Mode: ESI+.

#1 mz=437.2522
**Very strong** 377.1978 [C22H25N4O2+ loss of C3H8O]
**Strong** 295.1919 [C18H23N4+]
**Medium** 303.1200
**Weak** 336.2140
Ion formula probably C25H33N4O3+. (p = 0.62). tR 132 s.

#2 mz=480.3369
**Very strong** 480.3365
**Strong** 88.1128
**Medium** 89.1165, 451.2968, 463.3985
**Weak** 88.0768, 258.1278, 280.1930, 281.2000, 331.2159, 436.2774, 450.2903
Small ions: 88.1128 C5H14N+, 88.0768 C4H10NO+. No formula scored well. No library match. tR 211 s.

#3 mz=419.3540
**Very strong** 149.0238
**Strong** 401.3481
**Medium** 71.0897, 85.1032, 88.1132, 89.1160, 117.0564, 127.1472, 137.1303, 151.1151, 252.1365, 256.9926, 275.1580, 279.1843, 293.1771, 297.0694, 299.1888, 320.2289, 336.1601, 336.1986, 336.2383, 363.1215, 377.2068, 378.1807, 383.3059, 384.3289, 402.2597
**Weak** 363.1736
Ion formula probably C24H51O3S+. tR 171 s.

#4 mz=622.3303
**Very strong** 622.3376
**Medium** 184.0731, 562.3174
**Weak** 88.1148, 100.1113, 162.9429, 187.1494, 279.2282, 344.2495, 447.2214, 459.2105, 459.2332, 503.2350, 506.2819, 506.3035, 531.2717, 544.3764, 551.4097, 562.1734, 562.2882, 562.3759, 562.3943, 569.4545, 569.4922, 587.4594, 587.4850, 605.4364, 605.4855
Losses from the precursor: C3H9NO2 to 531.2717. Small ions: 100.1113 C6H14N+. Formula candidates: C29H53NO11P+ 0.13. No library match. tR 133 s.

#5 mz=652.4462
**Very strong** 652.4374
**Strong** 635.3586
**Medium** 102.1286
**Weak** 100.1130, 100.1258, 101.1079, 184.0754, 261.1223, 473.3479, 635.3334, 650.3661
Small ions: 102.1286 C6H16N+, 101.1079 C5H13N2+, 100.1130 C6H14N+. No formula scored well. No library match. tR 337 s.

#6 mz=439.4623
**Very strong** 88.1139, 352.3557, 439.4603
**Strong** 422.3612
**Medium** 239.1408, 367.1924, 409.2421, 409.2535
Composition C28H59N2O+; not identified further. This scan alone may not settle the call. tR 322 s.

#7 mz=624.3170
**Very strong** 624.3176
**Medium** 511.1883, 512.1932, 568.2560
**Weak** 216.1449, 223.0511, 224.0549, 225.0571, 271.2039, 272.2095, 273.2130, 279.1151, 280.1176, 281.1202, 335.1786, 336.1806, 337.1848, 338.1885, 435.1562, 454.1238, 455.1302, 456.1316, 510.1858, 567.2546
Losses from the precursor: C4H8 to 568.2560. Formula candidates: C32H50NO9S+ 0.08. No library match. tR 281 s.

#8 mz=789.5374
**Very strong** 789.5423 [C41H78N2O10P+ (precursor)]
**Medium** 184.0735 [C5H15NO4P+], 478.3290 [C24H49NO6P+], 502.3301 [C26H49NO6P+], 604.5365
**Weak** 185.0756, 478.2801 [C19H45NO10P+], 526.3040, 526.3260, 533.3103, 575.5025, 599.5029, 603.5394, 606.5255, 647.5012, 648.5093, 661.4169 [C33H62N2O9P+], 661.4729, 730.4951, 737.4422, 758.5637, 772.5532, 781.5408, 782.5581, 782.5790, 783.5693, 784.5771, 787.0306
Tentatively the lipid PS 35:3 (C41H74NO10P, [M+NH4]+). (p = 0.59). tR 373 s.

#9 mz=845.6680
**Very strong** 758.5653 [C42H81NO8P+ loss of C5H13N]
**Medium** 184.0733 [C5H15NO4P+], 787.5931 [C43H84N2O8P+ loss of C4H10], 845.6604
Ion formula probably C47H94N2O8P+. tR 376 s.

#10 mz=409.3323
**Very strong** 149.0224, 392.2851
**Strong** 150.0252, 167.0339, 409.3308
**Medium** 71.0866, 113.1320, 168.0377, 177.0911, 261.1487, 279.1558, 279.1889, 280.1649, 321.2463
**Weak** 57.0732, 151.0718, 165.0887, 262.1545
Ion formula probably C25H45O4+. This scan alone may not settle the call. tR 296 s.

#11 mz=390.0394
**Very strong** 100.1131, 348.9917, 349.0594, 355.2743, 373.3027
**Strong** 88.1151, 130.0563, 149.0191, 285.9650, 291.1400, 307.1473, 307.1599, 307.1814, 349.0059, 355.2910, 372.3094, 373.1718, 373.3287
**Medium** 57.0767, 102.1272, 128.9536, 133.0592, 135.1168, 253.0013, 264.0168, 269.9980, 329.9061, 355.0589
Small ions: 135.1168 C10H15+, 102.1272 C6H16N+, 100.1131 C6H14N+. No formula scored well. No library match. tR 232 s.

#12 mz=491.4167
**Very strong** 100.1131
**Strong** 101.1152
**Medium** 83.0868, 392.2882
Small ions: 100.1131 C6H14N+, 83.0868 C6H11+. No formula scored well. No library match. tR 205 s.

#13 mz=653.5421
**Very strong** 653.5426 [C38H73N2O6+ (precursor)]
**Strong** 552.4365 [C33H60O6+•]
**Medium** 59.0632, 295.1944 [C20H25NO+•], 296.1989 [C17H28O4+•], 551.4285 [C33H59O6+], 593.3928
**Weak** 100.1134 [C6H14N+], 123.0916 [C7H11N2+], 184.0712, 279.2196, 355.2202, 375.1802, 397.2737, 533.3351, 535.4562, 551.4530, 593.4600, 593.4920 [C35H65N2O5+ loss of C3H8O], 595.4243, 635.4503
Ion formula probably C38H73N2O6+. Another ion of the same compound would help confirm this. (p = 0.52). tR 133 s.

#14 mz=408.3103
**Very strong** 149.0240 [C8H5O3+], 391.2842 [C24H39O4+ loss of NH3]
**Strong** 408.3095 [C24H42NO4+ (precursor)]
**Medium** 167.0346 [C8H7O4+], 221.1754 [C11H25O4+], 250.1781, 266.1731, 279.1592 [C16H23O4+]
**Weak** 362.3044 [C23H40NO2+ loss of CH2O2]
Ion C24H42NO4+, likely [M+NH4]+ of C24H38O4; structure open. Likely class: Benzene and substituted derivatives. (p = 0.87). tR 194 s.
Possible structures for C24H38O4 [M+NH4]+ (probability): Bis(2-ethylhexyl) terephthalate, CCCCC(CC)COC(=O)c1ccc(C(=O)OCC(CC)CCCC)cc1 0.30; bis(2-ethylhexyl) benzene-1,3-dicarboxylate, CCCCC(CC)COC(=O)c1cccc(C(=O)OCC(CC)CCCC)c1 0.09; dioctyl benzene-1,4-dicarboxylate, CCCCCCCCOC(=O)c1ccc(C(=O)OCCCCCCCC)cc1 0.06; bis(6-methylheptyl) benzene-1,3-dicarboxylate, CC(C)CCCCCOC(=O)c1cccc(C(=O)OCCCCCC(C)C)c1 0.04; dioctyl benzene-1,3-dicarboxylate, CCCCCCCCOC(=O)c1cccc(C(=O)OCCCCCCCC)c1 0.04; other 0.47

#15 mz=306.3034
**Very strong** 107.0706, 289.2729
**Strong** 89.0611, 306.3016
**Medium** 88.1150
Small ions: 89.0611 C4H9O2+. No formula scored well. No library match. tR 139 s.

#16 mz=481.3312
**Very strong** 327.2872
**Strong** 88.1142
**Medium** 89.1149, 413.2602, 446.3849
Ion formula probably C31H45O4+. Possibly formed in the source. tR 228 s.

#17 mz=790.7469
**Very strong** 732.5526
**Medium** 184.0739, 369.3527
Ion formula probably C54H96NO2+. Much of the strong signal is not assigned to this ion. tR 360 s.

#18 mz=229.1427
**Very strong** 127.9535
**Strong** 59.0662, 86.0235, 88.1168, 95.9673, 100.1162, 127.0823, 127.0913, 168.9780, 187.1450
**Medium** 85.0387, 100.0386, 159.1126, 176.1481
No formula scored well. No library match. tR 204 s.

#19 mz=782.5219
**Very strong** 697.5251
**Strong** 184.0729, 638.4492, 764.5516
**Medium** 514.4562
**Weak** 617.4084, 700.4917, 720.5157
Ion formula probably C41H78NNaO9P+. Another ion of the same compound would help confirm this. tR 308 s.

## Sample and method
Organism: Homo sapiens
This injection: clinical group: healthy control; treatment: rest; method: reversed-phase LC-MS, positive mode, QTOF; material: plasma
Title: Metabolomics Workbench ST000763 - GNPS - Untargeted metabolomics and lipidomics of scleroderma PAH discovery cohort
